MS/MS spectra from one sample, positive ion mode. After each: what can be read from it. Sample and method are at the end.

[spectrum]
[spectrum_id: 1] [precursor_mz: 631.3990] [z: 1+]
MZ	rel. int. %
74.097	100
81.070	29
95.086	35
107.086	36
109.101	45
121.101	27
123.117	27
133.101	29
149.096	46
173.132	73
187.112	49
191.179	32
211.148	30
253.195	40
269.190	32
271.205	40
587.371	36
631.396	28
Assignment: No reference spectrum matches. No formula scored well. Fragments with one fitting formula: 149.096 C10H13O+, 123.117 C9H15+, 109.101 C8H13+, 107.086 C8H11+, 95.086 C7H11+. RT 609 s.

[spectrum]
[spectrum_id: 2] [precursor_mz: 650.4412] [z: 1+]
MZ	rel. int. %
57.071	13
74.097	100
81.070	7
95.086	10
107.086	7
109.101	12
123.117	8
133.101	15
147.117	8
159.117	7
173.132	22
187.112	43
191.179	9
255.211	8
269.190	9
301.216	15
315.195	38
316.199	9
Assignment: Best ion formula, uncertain: C40H60NO6+. This ion alone may not settle the call. RT 616 s.

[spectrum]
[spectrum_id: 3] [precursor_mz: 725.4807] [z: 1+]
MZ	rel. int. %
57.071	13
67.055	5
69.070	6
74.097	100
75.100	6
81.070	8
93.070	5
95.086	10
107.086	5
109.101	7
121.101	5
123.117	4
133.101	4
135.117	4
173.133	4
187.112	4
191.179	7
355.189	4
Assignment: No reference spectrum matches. No formula scored well. Fragments with one fitting formula: 109.101 C8H13+, 95.086 C7H11+. RT 619 s.

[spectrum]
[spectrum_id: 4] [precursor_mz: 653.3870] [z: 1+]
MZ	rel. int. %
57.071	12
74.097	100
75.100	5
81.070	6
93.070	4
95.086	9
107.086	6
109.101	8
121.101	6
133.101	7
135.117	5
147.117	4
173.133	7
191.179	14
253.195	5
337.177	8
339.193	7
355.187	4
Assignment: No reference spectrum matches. No formula scored well. Fragments with one fitting formula: 109.101 C8H13+, 107.086 C8H11+, 95.086 C7H11+, 81.070 C6H9+. RT 619 s.

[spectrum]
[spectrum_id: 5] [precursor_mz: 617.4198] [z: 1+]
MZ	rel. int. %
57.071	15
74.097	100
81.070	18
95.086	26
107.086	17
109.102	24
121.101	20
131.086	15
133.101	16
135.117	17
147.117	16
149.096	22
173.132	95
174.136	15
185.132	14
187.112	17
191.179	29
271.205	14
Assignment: Best ion formula, uncertain: C40H57O5+. This ion alone may not settle the call. RT 621 s.

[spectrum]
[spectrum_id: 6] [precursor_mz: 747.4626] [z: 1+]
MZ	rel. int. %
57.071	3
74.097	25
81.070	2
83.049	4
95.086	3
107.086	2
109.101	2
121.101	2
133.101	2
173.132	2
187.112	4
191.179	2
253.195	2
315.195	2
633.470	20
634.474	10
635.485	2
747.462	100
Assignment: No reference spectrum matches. No formula scored well. Fragments with one fitting formula: 109.101 C8H13+, 107.086 C8H11+, 95.086 C7H11+, 83.049 C5H7O+, 81.070 C6H9+. RT 622 s.

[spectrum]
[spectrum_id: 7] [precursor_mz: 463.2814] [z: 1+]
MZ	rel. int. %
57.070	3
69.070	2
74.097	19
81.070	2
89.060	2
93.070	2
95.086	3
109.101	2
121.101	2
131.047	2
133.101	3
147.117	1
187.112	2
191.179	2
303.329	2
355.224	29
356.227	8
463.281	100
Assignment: Best ion formula, uncertain: C25H44KO5+. This ion alone may not settle the call. RT 623 s.

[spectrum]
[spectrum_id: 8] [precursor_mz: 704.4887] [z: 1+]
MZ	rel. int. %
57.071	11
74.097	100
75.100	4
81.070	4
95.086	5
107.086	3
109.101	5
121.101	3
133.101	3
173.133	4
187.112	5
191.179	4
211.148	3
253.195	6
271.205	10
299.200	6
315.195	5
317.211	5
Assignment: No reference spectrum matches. No formula scored well. Fragments with one fitting formula: 109.101 C8H13+, 95.086 C7H11+. RT 624 s.

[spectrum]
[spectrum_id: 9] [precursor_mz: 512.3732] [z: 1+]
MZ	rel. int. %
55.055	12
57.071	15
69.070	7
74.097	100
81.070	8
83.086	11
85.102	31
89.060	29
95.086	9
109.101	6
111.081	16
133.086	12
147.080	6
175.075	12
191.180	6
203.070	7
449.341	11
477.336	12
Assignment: Assigned ions: 111.081 C7H11O+, 85.102 C6H13+, 57.071 C4H9+, 55.055 C4H7+. Best ion formula, uncertain: C32H50NO4+. RT 626 s.

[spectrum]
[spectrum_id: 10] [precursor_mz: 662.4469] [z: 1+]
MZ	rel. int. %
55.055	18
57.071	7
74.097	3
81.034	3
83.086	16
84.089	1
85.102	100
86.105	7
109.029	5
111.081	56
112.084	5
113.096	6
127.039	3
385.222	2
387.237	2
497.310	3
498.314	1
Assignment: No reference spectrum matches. Tentative formulas, best first: C34H64NO11+ 0.78. Fragments with one fitting formula: 113.096 C7H13O+, 111.081 C7H11O+, 109.029 C6H5O2+, 85.102 C6H13+, 83.086 C6H11+. RT 626 s.

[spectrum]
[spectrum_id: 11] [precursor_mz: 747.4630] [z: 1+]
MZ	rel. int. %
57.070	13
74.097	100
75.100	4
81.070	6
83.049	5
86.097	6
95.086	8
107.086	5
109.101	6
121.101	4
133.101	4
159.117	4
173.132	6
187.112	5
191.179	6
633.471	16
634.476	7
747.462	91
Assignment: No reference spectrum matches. Tentative formulas, best first: C37H67N2O13+ 0.33. Fragments with one fitting formula: 109.101 C8H13+, 95.086 C7H11+, 86.097 C5H12N+, 81.070 C6H9+, 74.097 C4H12N+. RT 628 s.

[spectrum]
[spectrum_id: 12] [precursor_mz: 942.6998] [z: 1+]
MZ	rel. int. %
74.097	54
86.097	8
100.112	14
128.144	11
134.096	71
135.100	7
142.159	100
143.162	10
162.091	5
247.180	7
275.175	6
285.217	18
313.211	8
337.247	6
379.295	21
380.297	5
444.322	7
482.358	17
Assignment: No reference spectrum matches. No formula scored well. Fragments with one fitting formula: 142.159 C9H20N+, 134.096 C9H12N+, 128.144 C8H18N+, 100.112 C6H14N+, 86.097 C5H12N+. RT 633 s.

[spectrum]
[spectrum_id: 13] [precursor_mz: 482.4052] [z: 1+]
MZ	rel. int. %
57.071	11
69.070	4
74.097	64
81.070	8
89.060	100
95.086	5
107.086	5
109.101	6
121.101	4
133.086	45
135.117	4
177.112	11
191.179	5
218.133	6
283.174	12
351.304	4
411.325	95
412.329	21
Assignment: Ion formula C25H56NO7+; adduct and structure open. Likely class: Organooxygen compounds. This scan alone may not settle the call. RT 635 s.

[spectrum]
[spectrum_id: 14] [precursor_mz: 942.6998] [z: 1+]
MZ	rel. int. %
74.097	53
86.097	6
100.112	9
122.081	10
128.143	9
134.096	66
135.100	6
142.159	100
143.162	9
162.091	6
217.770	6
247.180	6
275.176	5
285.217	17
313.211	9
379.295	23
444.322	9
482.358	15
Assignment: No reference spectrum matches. No formula scored well. Fragments with one fitting formula: 142.159 C9H20N+, 134.096 C9H12N+, 128.143 C8H18N+, 122.081 C4H12NO3+, 100.112 C6H14N+. RT 639 s.

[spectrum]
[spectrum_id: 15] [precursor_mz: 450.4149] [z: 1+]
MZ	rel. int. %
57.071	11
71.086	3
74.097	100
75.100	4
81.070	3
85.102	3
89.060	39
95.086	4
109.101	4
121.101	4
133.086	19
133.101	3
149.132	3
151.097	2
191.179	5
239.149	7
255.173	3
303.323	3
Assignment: Best ion formula, uncertain: C25H56NO5+. RT 645 s.

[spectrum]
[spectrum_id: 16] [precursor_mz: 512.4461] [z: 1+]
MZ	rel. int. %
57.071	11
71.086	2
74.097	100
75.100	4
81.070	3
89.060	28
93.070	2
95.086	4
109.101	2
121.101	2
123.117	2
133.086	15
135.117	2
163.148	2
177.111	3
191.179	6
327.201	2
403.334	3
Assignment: Best ion formula, uncertain: C34H58NO2+. RT 645 s.

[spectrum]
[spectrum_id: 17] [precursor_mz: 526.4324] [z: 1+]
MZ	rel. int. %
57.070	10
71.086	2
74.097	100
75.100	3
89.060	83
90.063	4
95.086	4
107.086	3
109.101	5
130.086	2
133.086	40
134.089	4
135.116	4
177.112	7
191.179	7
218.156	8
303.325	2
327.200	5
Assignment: Best ion formula, uncertain: C27H60NO8+. Likely class: Organooxygen compounds. RT 648 s.

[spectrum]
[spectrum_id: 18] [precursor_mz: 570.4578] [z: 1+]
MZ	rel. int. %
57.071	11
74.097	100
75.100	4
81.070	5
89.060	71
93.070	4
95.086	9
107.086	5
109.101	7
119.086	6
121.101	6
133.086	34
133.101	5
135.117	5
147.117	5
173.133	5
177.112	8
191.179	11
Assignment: Assigned ions: 191.179 C14H23+, 177.112 C8H17O4+, 109.101 C8H13+, 95.086 C7H11+, 89.060 C4H9O2+, 57.071 C4H9+. Best ion formula, uncertain: C29H64NO9+. Likely class: Organooxygen compounds. RT 649 s.

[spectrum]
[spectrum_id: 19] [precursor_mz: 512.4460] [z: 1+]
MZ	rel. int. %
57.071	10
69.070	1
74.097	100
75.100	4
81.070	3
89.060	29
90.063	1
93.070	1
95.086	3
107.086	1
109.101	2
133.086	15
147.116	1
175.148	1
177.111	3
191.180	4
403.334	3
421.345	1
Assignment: Best ion formula, uncertain: C34H58NO2+. RT 651 s.

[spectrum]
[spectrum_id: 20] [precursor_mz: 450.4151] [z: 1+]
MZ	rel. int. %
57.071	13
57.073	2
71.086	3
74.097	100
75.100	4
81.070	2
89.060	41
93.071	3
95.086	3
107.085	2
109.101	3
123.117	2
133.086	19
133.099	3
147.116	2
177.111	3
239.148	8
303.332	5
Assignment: Best ion formula, uncertain: C25H56NO5+. RT 653 s.

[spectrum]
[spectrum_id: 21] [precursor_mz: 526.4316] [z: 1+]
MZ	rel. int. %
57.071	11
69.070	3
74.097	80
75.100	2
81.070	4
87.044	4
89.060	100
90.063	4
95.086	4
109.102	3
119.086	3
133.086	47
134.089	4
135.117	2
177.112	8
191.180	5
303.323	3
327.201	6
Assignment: Fragments: 327.201 C14H31O8+, 191.180 C14H23+, 57.071 C4H9+. Best ion formula, uncertain: C27H60NO8+. Likely class: Organooxygen compounds. RT 654 s.

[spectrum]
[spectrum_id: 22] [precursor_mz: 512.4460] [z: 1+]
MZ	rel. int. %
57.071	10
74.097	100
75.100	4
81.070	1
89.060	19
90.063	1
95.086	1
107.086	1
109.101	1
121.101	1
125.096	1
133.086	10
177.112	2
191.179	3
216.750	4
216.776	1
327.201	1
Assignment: Best ion formula, uncertain: C34H58NO2+. RT 657 s.

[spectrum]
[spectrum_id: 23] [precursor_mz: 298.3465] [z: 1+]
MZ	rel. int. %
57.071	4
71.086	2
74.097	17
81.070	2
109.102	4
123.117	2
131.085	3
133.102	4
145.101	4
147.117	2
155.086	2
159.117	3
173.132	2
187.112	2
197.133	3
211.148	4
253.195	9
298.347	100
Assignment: Ion formula C20H44N+; adduct and structure open. RT 657 s.

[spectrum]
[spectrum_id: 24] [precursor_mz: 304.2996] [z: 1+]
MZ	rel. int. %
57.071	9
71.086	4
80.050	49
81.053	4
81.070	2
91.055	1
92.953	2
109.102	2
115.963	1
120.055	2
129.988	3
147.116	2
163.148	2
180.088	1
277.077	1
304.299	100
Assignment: [M]+ of C21H38N; probably Cetylpyridinium, CCCCCCCCCCCCCCCC[n+]1ccccc1 or a near isomer. Likely class: Pyridines and derivatives. This scan alone may not settle the call. RT 659 s.
Chance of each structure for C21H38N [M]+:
  Cetylpyridinium, CCCCCCCCCCCCCCCC[n+]1ccccc1, p=0.86
  something else, p=0.14

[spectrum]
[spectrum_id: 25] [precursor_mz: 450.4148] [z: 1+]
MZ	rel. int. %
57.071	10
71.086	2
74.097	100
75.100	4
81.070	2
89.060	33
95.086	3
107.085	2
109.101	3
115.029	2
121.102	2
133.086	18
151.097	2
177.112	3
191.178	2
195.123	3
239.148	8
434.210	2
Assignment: Best ion formula, uncertain: C25H56NO5+. RT 660 s.

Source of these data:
Source given for the study: environmental samples
Acquired on: Q Exactive HF
Preparation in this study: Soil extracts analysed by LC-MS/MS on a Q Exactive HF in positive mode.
Sample metadata: method: positive mode LC-MS/MS, Q Exactive HF; setting: forest; material: forest soil
Project: Tuebingen Forest Soil Meta-Metabolome
Repository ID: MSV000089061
